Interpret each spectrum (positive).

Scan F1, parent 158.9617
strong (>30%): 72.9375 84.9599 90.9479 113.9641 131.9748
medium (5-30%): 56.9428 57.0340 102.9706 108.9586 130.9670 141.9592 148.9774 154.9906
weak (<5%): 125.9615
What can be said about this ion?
Reads as inorganic or metal-containing ion. Confidence 0.80. RT = 51 s

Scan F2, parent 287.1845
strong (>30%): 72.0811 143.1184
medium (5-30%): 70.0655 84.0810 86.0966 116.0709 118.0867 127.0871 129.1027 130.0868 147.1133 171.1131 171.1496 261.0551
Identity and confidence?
By mass alone: 171.1496 C9H19N2O+, 143.1184 C7H15N2O+, 129.1027 C6H13N2O+, 127.0871 C6H11N2O+, 86.0966 C5H12N+, 84.0810 C5H10N+, 72.0811 C4H10N+, 70.0655 C4H8N+. RT = 63 s

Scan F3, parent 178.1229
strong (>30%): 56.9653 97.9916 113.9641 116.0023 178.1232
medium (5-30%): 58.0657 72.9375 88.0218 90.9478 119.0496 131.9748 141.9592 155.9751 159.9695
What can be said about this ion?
Tentative composition C11H16NO+. The call may need more than this one scan. Some main peaks are unassigned, so the spectrum may be mixed. RT = 76 s

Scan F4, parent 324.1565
strong (>30%): 74.0604 [C3H8NO+] 86.0602 [C4H8NO+] 113.0713 [C5H9N2O+] 120.0813 [C8H10N+] 131.0821 [C5H11N2O2+] 159.0767 [C6H11N2O3+] 166.0867 [C9H12NO2+]
medium (5-30%): 69.0451 [C3H5N2+] 70.0655 [C4H8N+] 72.0812 [C4H10N+] 86.0966 [C5H12N+] 96.0446 [C5H6NO+] 187.1449 [C9H19N2O2+] 306.1453 [C15H20N3O4+ (H2O lost)]
Best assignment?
[M+H]+ of C15H21N3O5; a weak lead is Gly-Thr-Phe, CC(O)C(NC(=O)CN)C(=O)NC(Cc1ccccc1)C(=O)O or something close to it. Confidence 0.63. RT = 74 s.
Candidates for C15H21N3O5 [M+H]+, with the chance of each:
- Gly-Thr-Phe, CC(O)C(NC(=O)CN)C(=O)NC(Cc1ccccc1)C(=O)O, p=0.63
- Thr-Gly-Phe, CC(O)C(N)C(=O)NCC(=O)NC(Cc1ccccc1)C(=O)O, p=0.05
- none of these, p=0.32

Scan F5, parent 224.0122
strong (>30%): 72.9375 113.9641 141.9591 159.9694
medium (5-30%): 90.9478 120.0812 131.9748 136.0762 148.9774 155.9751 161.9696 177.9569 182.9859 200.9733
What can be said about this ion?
Reads as inorganic or metal-containing ion. Confidence 0.80. RT = 76 s

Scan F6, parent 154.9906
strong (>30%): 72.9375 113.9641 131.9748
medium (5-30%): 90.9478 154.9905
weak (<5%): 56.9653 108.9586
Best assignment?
Reads as inorganic or metal-containing ion. Confidence 0.80. RT = 62 s

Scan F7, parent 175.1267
strong (>30%): 75.0266 [C3H7S+] 175.1267 [C8H19N2S+ precursor]
medium (5-30%): 88.0217 [C3H6NS+ (C5H13N lost)] 106.9922 125.0030 128.9512 130.0327 135.9459 146.9618 151.9375
weak (<5%): 55.9349 70.0655 [C4H8N+] 153.9561 158.0031
Annotation?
Tentative composition C8H19N2S+. Confidence 0.72. RT = 67 s

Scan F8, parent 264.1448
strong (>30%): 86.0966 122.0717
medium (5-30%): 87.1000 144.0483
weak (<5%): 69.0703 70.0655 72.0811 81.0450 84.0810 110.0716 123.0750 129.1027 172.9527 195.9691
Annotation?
Tentative composition C11H22NO6+. The call may need more than this one scan. RT = 65 s

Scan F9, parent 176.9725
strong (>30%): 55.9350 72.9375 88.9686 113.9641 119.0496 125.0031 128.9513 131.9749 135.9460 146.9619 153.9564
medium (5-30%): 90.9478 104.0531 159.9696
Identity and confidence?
Reads as inorganic or metal-containing ion. Confidence 0.80. RT = 53 s

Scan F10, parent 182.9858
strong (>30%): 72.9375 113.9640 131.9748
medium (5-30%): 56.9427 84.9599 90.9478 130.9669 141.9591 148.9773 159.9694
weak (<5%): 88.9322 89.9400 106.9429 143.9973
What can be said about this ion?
Reads as inorganic or metal-containing ion. Confidence 0.80. RT = 63 s

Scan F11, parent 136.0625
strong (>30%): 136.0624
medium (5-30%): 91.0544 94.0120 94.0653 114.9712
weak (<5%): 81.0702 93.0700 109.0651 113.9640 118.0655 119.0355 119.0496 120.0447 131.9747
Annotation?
Tentative composition C5H6N5+. RT = 63 s

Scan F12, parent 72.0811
strong (>30%): 55.0548 [C4H7+ (NH3 lost)] 72.0811 [C4H10N+ precursor]
medium (5-30%): 57.0578
weak (<5%): 56.0500 56.0581
What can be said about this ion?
The ion is C4H10N+. Possibly formed in the source. Confidence 1.00. RT = 68 s

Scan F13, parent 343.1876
strong (>30%): 72.0811 [C4H10N+] 136.0763 [C8H10NO+] 284.1397 [C16H18N3O2+ (CH5N3 lost)] 343.1882 [C17H23N6O2+ precursor]
medium (5-30%): 70.0655 [C4H8N+] 86.0967 [C5H12N+] 129.1028 [C6H13N2O+] 130.0657 [C9H8N+] 132.0812 [C9H10N+] 153.0663 [C7H9N2O2+] 155.0819 [C7H11N2O2+] 170.0604 [C11H8NO+] 285.1435 326.1612 [C17H20N5O2+ (NH3 lost)]
What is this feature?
Tentative composition C17H23N6O2+. Confidence 0.66. RT = 70 s.
Candidates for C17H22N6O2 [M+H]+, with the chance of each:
- NC(N)=NCCCC1NC(=O)C(Cc2c[nH]c3ccccc23)NC1=O, p=0.35
- none of these, p=0.65

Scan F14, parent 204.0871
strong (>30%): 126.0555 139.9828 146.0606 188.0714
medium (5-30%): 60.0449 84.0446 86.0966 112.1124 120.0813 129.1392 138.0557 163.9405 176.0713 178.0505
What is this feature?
Tentative composition C8H14NO5+. Some main peaks are unassigned, so the spectrum may be mixed. RT = 77 s

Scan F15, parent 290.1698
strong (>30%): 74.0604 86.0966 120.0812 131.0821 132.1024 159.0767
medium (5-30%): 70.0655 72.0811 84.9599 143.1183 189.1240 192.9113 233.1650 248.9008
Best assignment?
By mass alone: 159.0767 C6H11N2O3+, 143.1183 C7H15N2O+, 132.1024 C6H14NO2+, 131.0821 C5H11N2O2+, 120.0812 C8H10N+, 86.0966 C5H12N+, 74.0604 C3H8NO+, 72.0811 C4H10N+, 70.0655 C4H8N+. RT = 66 s

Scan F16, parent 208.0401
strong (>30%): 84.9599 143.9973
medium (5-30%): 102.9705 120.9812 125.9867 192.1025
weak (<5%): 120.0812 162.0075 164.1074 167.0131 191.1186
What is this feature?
Probably not a sample metabolite as such: calcium adduct ion, CaC7H10N3O2+. Confidence 0.80. RT = 56 s

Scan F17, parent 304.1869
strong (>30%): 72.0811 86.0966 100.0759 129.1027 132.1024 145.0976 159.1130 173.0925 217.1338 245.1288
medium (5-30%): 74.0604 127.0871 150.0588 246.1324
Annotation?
By mass alone: 173.0925 C7H13N2O3+, 159.1130 C7H15N2O2+, 145.0976 C6H13N2O2+, 132.1024 C6H14NO2+, 129.1027 C6H13N2O+, 127.0871 C6H11N2O+, 100.0759 C5H10NO+, 86.0966 C5H12N+, 74.0604 C3H8NO+, 72.0811 C4H10N+. RT = 58 s

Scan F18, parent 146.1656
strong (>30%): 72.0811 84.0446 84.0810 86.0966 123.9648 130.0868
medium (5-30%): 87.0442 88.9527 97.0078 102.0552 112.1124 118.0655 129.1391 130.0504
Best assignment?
[M+H]+ of C7H19N3; best candidate, uncertain: spermidine, NCCCCNCCCN. Some main peaks are unassigned, so the spectrum may be mixed. RT = 69 s

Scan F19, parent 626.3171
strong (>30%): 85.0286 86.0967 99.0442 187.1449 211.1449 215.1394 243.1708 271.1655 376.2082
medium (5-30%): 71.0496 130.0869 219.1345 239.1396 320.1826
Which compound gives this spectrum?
By mass alone: 130.0869 C6H12NO2+, 99.0442 C5H7O2+, 86.0967 C5H12N+, 85.0286 C4H5O2+, 71.0496 C4H7O+. RT = 52 s

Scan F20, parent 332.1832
strong (>30%): 86.0966 [C5H12N+] 173.0926 [C7H13N2O3+]
medium (5-30%): 72.0811 [C4H10N+] 102.0552 [C4H8NO2+] 130.0868 [C6H12NO2+] 132.1024 [C6H14NO2+] 155.0818 [C7H11N2O2+] 175.0871 [C10H11N2O+] 175.1082 [C7H15N2O3+] 187.1084 [C8H15N2O3+] 199.1813 [C11H23N2O+] 201.0878 [C8H13N2O4+] 203.1034 [C8H15N2O4+] 221.0924 [C11H13N2O3+]
Identity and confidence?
Tentative composition C14H26N3O6+. A better scan would help confirm this. Confidence 0.64. RT = 64 s

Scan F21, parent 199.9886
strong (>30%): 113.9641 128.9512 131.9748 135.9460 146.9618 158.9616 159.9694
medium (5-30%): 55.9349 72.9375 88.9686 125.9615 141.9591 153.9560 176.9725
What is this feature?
Reads as inorganic or metal-containing ion. Confidence 0.80. RT = 63 s

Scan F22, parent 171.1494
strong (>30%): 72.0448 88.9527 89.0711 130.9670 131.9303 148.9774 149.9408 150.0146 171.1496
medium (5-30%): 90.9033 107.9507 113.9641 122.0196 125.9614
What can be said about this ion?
Tentative composition C9H19N2O+. Some main peaks are unassigned, so the spectrum may be mixed. RT = 60 s

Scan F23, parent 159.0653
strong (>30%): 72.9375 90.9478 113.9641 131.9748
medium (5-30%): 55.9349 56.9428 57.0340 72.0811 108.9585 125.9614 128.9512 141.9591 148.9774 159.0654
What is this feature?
The ion is C7H11O4+. A better scan would help confirm this. Some main peaks are unassigned, so the spectrum may be mixed. RT = 60 s

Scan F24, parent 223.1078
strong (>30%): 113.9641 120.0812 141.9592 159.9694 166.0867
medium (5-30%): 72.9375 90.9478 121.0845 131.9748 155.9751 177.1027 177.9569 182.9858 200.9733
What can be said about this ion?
Glycyl-phenylalanine, NCC(=O)NC(Cc1ccccc1)C(=O)O or a close isomer (C11H14N2O3, [M+H]+). Some main peaks are unassigned, so the spectrum may be mixed. RT = 56 s

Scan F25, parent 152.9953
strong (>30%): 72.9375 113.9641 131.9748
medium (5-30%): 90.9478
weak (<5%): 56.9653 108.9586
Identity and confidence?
Reads as inorganic or metal-containing ion. Confidence 0.80. RT = 72 s

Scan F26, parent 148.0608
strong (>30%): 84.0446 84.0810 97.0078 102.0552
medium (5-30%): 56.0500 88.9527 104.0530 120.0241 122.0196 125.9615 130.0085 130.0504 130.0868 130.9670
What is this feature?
[M+H]+ of C5H9NO4; best candidate, uncertain: glutamic acid, NC(CCC(=O)O)C(=O)O. RT = 71 s

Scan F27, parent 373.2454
strong (>30%): 86.0966 [C5H12N+] 147.0769 [C5H11N2O3+] 199.1814 [C11H23N2O+]
medium (5-30%): 70.0655 [C4H8N+] 72.0812 [C4H10N+] 84.0811 [C5H10N+] 87.1000 130.0505 [C5H8NO3+] 143.1184 [C7H15N2O+] 227.1757 [C12H23N2O2+] 355.2637
weak (<5%): 84.0447 [C4H6NO+] 185.1655 [C10H21N2O+] 260.1607 [C11H22N3O4+]
Best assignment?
[M+H]+ of C17H32N4O5; a weak lead is Ile-Ile-Gln, CCC(C)C(N)C(=O)NC(C(=O)NC(CCC(N)=O)C(=O)O)C(C)CC or something close to it. Likely class: Polypeptides. Confidence 0.52. RT = 77 s.
Candidates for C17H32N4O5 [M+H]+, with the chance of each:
- Ile-Ile-Gln, CCC(C)C(N)C(=O)NC(C(=O)NC(CCC(N)=O)C(=O)O)C(C)CC, p=0.12
- Ile-Leu-Gln, CCC(C)C(N)C(=O)NC(CC(C)C)C(=O)NC(CCC(N)=O)C(=O)O, p=0.04
- Leu-Leu-Gln, CC(C)CC(N)C(=O)NC(CC(C)C)C(=O)NC(CCC(N)=O)C(=O)O, p=0.03
- none of these, p=0.81

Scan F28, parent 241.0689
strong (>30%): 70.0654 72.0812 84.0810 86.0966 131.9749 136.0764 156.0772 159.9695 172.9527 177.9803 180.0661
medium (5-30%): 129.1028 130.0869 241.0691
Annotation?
By mass alone: 136.0764 C8H10NO+, 70.0654 C4H8N+. RT = 77 s

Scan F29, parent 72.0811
strong (>30%): 55.0548 [C4H7+ (NH3 lost)] 72.0811 [C4H10N+ precursor]
medium (5-30%): 57.0578
weak (<5%): 56.0500 56.0581
What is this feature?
Tentative composition C4H10N+. Possibly formed in the source. Confidence 0.87. RT = 57 s

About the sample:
Organism: Mus musculus
Instrument: Q-Exactive
Preparation in this study: Fecal pellets extracted in 50:50 methanol-water, dried, resuspended; Vanquish UPLC with C18 Kinetex column, Q Exactive, water/acetonitrile with 0.1% formic acid.
This injection: material: feces
Title: assorted dataset
Accession: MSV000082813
